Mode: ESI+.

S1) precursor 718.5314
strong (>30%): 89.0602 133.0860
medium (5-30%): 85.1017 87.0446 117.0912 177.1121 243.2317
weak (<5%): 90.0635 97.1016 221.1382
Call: C35H76NO13+; most likely C35H72O13 as [M+NH4]+. No structure assigned. Likely class: Organooxygen compounds. This scan alone may not settle the call. It comes off at 5.3 min.
Structure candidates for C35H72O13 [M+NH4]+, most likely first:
  CCCCCCCCCCCOCCOCCOCCOCCOCCOCCOCCOCCOCCOCCOCCOCCO (43%)
  none of these (57%)
Peak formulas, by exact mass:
  85.1017 C6H13+
  87.0446 C4H7O2+
  89.0602 C4H9O2+
  97.1016 C7H13+
  117.0912 C6H13O2+
  177.1121 C8H17O4+
  221.1382 C10H21O5+
  243.2317 C15H31O2+

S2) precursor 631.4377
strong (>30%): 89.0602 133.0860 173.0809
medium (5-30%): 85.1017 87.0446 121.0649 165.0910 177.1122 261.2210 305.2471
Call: Small ions: 121.0649 C8H9O+, 89.0602 C4H9O2+, 87.0446 C4H7O2+, 85.1017 C6H13+. Often a marker: 89.0602 (polyethylene glycol unit); isomers are possible. It comes off at 5.5 min.

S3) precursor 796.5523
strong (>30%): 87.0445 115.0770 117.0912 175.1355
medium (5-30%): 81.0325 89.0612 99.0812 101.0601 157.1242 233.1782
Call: Small ions: 117.0912 C6H13O2+, 101.0601 C5H9O2+, 87.0445 C4H7O2+. It comes off at 7.5 min.

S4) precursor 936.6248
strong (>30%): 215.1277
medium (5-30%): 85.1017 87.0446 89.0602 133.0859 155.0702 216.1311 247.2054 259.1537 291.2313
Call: Small ions: 155.0702 C8H11O3+, 89.0602 C4H9O2+, 87.0446 C4H7O2+, 85.1017 C6H13+. Often a marker: 89.0602 (polyethylene glycol unit); isomers are possible. It comes off at 5.6 min.

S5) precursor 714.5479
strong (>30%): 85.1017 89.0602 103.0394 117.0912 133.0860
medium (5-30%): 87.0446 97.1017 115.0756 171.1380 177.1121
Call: Small ions: 171.1380 C10H19O2+, 117.0912 C6H13O2+, 115.0756 C6H11O2+, 103.0394 C4H7O3+, 97.1017 C7H13+, 89.0602 C4H9O2+, 87.0446 C4H7O2+, 85.1017 C6H13+. Often a marker: 89.0602 (polyethylene glycol unit); isomers are possible. It comes off at 5.9 min.

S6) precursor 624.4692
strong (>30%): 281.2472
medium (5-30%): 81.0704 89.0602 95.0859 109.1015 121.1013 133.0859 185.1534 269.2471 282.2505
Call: C32H66NO10+; most likely C32H62O10 as [M+NH4]+. No structure assigned. It comes off at 5.7 min.
Structure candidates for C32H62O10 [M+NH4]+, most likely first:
  CCCCCCC=CCCCCCCCC(=O)OCCOCCOCCOCCOCCOCCOCCOCCO (in silico) (20%)
  none of these (80%)
Peak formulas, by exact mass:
  81.0704 C6H9+
  89.0602 C4H9O2+
  95.0859 C7H11+
  109.1015 C8H13+
  121.1013 C9H13+
  185.1534 C11H21O2+
  269.2471 C17H33O2+
  281.2472 C18H33O2+

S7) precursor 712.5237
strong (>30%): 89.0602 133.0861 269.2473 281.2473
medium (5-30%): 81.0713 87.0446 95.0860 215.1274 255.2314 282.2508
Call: Small ions: 95.0860 C7H11+, 89.0602 C4H9O2+, 87.0446 C4H7O2+. Often a marker: 89.0602 (polyethylene glycol unit); isomers are possible. It comes off at 5.7 min.

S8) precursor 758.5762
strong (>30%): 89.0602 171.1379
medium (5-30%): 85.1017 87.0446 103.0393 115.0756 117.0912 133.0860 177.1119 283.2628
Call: Tentative formulas, best first: C42H80NO10+ (94% of fragment height). Top candidate: [M+H]+ of C42H79NO10. If C42H80NO10+: fragments: 283.2628 C18H35O2+, 171.1379 C10H19O2+, 117.0912 C6H13O2+, 115.0756 C6H11O2+, 103.0393 C4H7O3+, 87.0446 C4H7O2+, 85.1017 C6H13+. It comes off at 6.0 min.

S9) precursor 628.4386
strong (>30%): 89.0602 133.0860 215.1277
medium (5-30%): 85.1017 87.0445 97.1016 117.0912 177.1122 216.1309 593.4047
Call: Small ions: 117.0912 C6H13O2+, 97.1016 C7H13+, 89.0602 C4H9O2+, 87.0445 C4H7O2+, 85.1017 C6H13+. Often a marker: 89.0602 (polyethylene glycol unit); isomers are possible. It comes off at 5.7 min.

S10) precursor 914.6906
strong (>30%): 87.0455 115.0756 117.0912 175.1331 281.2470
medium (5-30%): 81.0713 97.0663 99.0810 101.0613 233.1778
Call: Small ions: 117.0912 C6H13O2+, 115.0756 C6H11O2+, 99.0810 C6H11O+. It comes off at 7.0 min.

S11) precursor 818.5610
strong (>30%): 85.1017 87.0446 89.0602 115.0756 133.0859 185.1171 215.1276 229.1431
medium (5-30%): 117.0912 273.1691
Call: Small ions: 117.0912 C6H13O2+, 115.0756 C6H11O2+, 89.0602 C4H9O2+, 87.0446 C4H7O2+, 85.1017 C6H13+. Often a marker: 89.0602 (polyethylene glycol unit); isomers are possible. It comes off at 5.7 min.

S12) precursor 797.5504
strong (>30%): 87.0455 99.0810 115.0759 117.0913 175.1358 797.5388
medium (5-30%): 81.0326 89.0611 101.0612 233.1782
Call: Small ions: 117.0913 C6H13O2+, 115.0759 C6H11O2+, 99.0810 C6H11O+. It comes off at 7.7 min.

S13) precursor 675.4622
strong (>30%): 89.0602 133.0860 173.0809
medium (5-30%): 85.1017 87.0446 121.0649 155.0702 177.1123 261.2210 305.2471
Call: Small ions: 155.0702 C8H11O3+, 121.0649 C8H9O+, 89.0602 C4H9O2+, 87.0446 C4H7O2+, 85.1017 C6H13+. Often a marker: 89.0602 (polyethylene glycol unit); isomers are possible. It comes off at 5.5 min.

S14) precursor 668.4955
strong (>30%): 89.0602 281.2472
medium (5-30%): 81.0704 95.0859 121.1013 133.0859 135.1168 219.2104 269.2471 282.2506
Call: C34H70NO11+; most likely C34H66O11 as [M+NH4]+. No structure assigned. It comes off at 5.7 min.
Structure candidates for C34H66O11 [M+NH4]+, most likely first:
  CCCCCCC=CCCCCCCCC(=O)OCCOCCOCCOCCOCCOCCOCCOCCOCCO (in silico) (20%)
  none of these (80%)
Peak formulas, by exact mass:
  81.0704 C6H9+
  89.0602 C4H9O2+
  95.0859 C7H11+
  121.1013 C9H13+
  135.1168 C10H15+
  219.2104 C16H27+
  269.2471 C17H33O2+
  281.2472 C18H33O2+

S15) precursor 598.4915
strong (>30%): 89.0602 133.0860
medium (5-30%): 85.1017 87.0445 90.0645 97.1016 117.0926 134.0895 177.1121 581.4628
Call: [M+NH4]+ of C31H64O9; a weak lead is CCCCCCCCCCCCCCCOCCOCCOCCOCCOCCOCCOCCOCCO or something close to it. Likely class: Organooxygen compounds. It comes off at 6.3 min.
Structure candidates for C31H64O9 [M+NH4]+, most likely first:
  CCCCCCCCCCCCCCCOCCOCCOCCOCCOCCOCCOCCOCCO (67%)
  none of these (33%)
Peak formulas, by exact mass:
  85.1017 C6H13+
  87.0445 C4H7O2+
  97.1016 C7H13+
  581.4628 C31H65O9+ (loss of NH3)

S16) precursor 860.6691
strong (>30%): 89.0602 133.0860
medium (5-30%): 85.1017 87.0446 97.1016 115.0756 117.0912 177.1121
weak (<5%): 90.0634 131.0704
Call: [M+NH4]+ of C44H90O14; a weak lead is CCCCCCCCCCCCCCCCCCOCCOCCOCCOCCOCCOCCOCCOCCOCCOCCOCCOCCOCCO or something close to it. Likely class: Organooxygen compounds. It comes off at 6.3 min.
Structure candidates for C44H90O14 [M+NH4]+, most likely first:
  CCCCCCCCCCCCCCCCCCOCCOCCOCCOCCOCCOCCOCCOCCOCCOCCOCCOCCOCCO (58%)
  none of these (42%)
Peak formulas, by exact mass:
  85.1017 C6H13+
  87.0446 C4H7O2+
  89.0602 C4H9O2+
  97.1016 C7H13+
  115.0756 C6H11O2+
  117.0912 C6H13O2+
  131.0704 C6H11O3+
  177.1121 C8H17O4+

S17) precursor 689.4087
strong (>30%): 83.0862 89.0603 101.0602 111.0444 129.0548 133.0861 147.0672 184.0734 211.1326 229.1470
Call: Tentative formulas, best first: C31H57N6O11+ (100% of fragment height). Small ions: 147.0672 C7H7N4+, 129.0548 C6H9O3+, 111.0444 C6H7O2+, 101.0602 C5H9O2+, 89.0603 C4H9O2+, 83.0862 C6H11+. Often a marker: 89.0603 (polyethylene glycol unit); isomers are possible. It comes off at 5.3 min.

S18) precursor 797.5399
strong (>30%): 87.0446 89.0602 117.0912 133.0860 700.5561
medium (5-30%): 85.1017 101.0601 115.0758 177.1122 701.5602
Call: Small ions: 117.0912 C6H13O2+, 115.0758 C6H11O2+, 101.0601 C5H9O2+, 89.0602 C4H9O2+, 87.0446 C4H7O2+, 85.1017 C6H13+. Often a marker: 89.0602 (polyethylene glycol unit); isomers are possible. It comes off at 6.1 min.

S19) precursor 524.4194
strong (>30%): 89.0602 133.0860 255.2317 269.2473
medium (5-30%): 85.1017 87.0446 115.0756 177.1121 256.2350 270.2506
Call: Small ions: 115.0756 C6H11O2+, 89.0602 C4H9O2+, 87.0446 C4H7O2+, 85.1017 C6H13+. Often a marker: 89.0602 (polyethylene glycol unit); isomers are possible. It comes off at 5.8 min.

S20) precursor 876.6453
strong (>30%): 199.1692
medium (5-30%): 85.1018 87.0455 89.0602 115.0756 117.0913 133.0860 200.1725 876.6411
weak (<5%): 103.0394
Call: Small ions: 117.0913 C6H13O2+, 115.0756 C6H11O2+, 89.0602 C4H9O2+, 85.1018 C6H13+. It comes off at 6.2 min.

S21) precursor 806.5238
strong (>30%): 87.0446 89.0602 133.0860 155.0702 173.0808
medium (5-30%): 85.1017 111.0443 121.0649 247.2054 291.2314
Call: Small ions: 155.0702 C8H11O3+, 121.0649 C8H9O+, 111.0443 C6H7O2+, 89.0602 C4H9O2+, 87.0446 C4H7O2+, 85.1017 C6H13+. Often a marker: 89.0602 (polyethylene glycol unit); isomers are possible. It comes off at 5.5 min.

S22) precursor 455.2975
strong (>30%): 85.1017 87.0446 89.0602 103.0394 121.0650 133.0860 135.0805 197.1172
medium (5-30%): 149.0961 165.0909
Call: Tentative formulas, best first: C23H44NaO7+ (100% of fragment height). Small ions: 149.0961 C10H13O+, 121.0650 C8H9O+, 103.0394 C4H7O3+, 89.0602 C4H9O2+, 87.0446 C4H7O2+, 85.1017 C6H13+. Often a marker: 89.0602 (polyethylene glycol unit); isomers are possible. It comes off at 5.5 min.

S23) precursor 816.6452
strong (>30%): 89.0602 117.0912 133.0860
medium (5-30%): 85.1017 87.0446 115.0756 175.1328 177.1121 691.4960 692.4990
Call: Small ions: 117.0912 C6H13O2+, 115.0756 C6H11O2+, 89.0602 C4H9O2+, 87.0446 C4H7O2+, 85.1017 C6H13+. Often a marker: 89.0602 (polyethylene glycol unit); isomers are possible. It comes off at 6.3 min.

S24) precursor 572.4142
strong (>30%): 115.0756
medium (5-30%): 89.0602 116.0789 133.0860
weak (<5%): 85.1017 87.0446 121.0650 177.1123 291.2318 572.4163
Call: C31H58NO8+; most likely C31H54O8 as [M+NH4]+. No structure assigned. It comes off at 5.8 min.
Structure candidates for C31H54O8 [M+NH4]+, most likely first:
  CCCCCCCCCc1ccc(OCCOCCOCCOCCOCCOCCOC(=O)CCC)cc1 (20%)
  C=COCCOCCOCCOCCOCCOCCOCCOc1ccc(CCCCCCCCC)cc1 (7%)
  none of these (73%)
Peak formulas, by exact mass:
  85.1017 C6H13+
  87.0446 C4H7O2+
  115.0756 C6H11O2+
  572.4163 precursor

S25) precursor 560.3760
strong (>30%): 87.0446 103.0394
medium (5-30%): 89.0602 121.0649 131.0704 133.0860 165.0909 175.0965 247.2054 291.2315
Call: Small ions: 131.0704 C6H11O3+, 121.0649 C8H9O+, 103.0394 C4H7O3+, 89.0602 C4H9O2+, 87.0446 C4H7O2+. Often a marker: 89.0602 (polyethylene glycol unit); isomers are possible. It comes off at 5.4 min.

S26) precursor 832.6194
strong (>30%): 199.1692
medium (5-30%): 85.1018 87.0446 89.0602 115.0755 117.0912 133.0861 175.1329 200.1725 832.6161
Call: Small ions: 117.0912 C6H13O2+, 115.0755 C6H11O2+, 89.0602 C4H9O2+, 87.0446 C4H7O2+, 85.1018 C6H13+. It comes off at 6.2 min.

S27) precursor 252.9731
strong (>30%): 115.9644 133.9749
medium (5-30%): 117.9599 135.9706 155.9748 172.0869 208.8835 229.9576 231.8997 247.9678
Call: Likely inorganic or metal-containing ion. It comes off at 7.8 min.

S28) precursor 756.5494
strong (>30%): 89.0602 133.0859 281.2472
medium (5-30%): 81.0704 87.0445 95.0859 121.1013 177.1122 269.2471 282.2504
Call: C38H78NO13+; most likely C38H74O13 as [M+NH4]+. No structure assigned. It comes off at 5.7 min.
Structure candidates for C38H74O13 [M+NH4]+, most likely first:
  CCCCCCC=CCCCCCCCC(=O)OCCOCCOCCOCCOCCOCCOCCOCCOCCOCCOCCO (in silico) (10%)
  CCCCCCC(O)CC=CCCCCCCCC(=O)OCCOCCOCCOCCOCCOCCOCCOCCOCCOCCO (in silico) (3%)
  none of these (87%)
Peak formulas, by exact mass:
  81.0704 C6H9+
  87.0445 C4H7O2+
  89.0602 C4H9O2+
  95.0859 C7H11+
  121.1013 C9H13+
  177.1122 C8H17O4+
  269.2471 C17H33O2+
  281.2472 C18H33O2+

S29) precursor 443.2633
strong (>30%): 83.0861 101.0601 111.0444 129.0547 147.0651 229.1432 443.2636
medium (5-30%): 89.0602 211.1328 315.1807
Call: C23H39O8+; most likely C23H38O8 as [M+H]+. No structure assigned. It comes off at 5.3 min.
Structure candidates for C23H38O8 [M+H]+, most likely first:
  CC1(C)COC(=O)CCCCC(=O)OCCCCCCOC(=O)CCCCC(=O)OC1 (15%)
  CC1(C)CCOC(=O)CCCCC(=O)OCC(C)(C)COC(=O)CCCCC(=O)OC1 (in silico) (11%)
  none of these (74%)
Peak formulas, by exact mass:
  83.0861 C6H11+
  89.0602 C4H9O2+
  101.0601 C5H9O2+
  111.0444 C6H7O2+
  129.0547 C6H9O3+
  147.0651 C6H11O4+
  211.1328 C12H19O3+
  229.1432 C12H21O4+
  315.1807 C16H27O6+
  443.2636 precursor

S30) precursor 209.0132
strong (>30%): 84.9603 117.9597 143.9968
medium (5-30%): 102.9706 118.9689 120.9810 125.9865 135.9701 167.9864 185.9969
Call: Likely inorganic or metal-containing ion. It comes off at 7.9 min.

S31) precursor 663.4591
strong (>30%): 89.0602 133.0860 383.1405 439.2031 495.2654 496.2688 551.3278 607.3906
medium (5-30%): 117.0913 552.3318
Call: Small ions: 117.0913 C6H13O2+, 89.0602 C4H9O2+. Often a marker: 89.0602 (polyethylene glycol unit); isomers are possible. It comes off at 6.1 min.

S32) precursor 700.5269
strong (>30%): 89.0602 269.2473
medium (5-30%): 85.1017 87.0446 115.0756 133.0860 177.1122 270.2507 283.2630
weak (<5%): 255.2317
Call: Small ions: 115.0756 C6H11O2+, 89.0602 C4H9O2+, 87.0446 C4H7O2+, 85.1017 C6H13+. Often a marker: 89.0602 (polyethylene glycol unit); isomers are possible. It comes off at 5.7 min.

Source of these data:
Source given for the study: environmental samples
Acquired on: Q Exactive
Preparation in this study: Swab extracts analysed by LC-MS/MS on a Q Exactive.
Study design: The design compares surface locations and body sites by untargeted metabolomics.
Sample: material: car surface swab
Study: MS Human habitat Group 3
